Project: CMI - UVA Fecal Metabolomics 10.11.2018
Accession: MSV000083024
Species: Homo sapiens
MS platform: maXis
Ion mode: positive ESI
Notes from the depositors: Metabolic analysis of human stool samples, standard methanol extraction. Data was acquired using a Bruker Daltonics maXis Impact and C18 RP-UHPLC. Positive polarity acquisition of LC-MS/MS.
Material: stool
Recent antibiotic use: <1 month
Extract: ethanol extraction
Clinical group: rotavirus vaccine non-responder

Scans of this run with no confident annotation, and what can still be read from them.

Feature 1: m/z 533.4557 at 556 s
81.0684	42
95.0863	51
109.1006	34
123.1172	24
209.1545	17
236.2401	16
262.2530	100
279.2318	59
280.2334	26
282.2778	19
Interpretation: By mass alone: 123.1172 C9H15+.

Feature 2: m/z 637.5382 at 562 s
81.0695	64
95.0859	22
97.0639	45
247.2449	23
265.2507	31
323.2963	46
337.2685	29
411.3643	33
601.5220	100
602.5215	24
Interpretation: By mass alone: 95.0859 C7H11+, 81.0695 C6H9+.

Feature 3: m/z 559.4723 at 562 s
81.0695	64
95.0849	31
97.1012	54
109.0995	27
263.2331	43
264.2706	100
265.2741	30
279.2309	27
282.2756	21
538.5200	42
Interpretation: By mass alone: 97.1012 C7H13+, 81.0695 C6H9+.

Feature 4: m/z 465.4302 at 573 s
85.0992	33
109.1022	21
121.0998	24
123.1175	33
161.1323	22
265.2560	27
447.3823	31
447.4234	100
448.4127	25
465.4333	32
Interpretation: By mass alone: 161.1323 C12H17+.

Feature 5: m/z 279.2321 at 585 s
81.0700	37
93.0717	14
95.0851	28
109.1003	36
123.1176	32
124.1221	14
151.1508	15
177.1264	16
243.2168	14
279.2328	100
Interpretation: Ion formula C18H31O2+; adduct and structure open.

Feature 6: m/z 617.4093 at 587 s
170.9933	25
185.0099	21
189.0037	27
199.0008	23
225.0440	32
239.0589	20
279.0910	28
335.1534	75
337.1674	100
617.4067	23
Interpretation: Unassigned.

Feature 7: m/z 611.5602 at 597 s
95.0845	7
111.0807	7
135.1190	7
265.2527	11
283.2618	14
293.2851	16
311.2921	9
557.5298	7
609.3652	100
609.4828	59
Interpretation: Best ion formula, uncertain: C38H75O5+. A better scan would help confirm this. Some main peaks are unassigned, so the spectrum may be mixed.

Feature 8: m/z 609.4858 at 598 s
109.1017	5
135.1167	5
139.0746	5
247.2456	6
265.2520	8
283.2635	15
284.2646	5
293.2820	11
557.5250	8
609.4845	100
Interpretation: Best ion formula, uncertain: C38H66NaO4+. Another ion of the same compound would help confirm this.

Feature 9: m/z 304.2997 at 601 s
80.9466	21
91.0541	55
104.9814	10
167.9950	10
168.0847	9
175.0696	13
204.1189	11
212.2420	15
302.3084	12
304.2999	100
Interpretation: By mass alone: 91.0541 C7H7+. Often a marker: 91.0541 (benzyl or tropylium); isomers are possible.
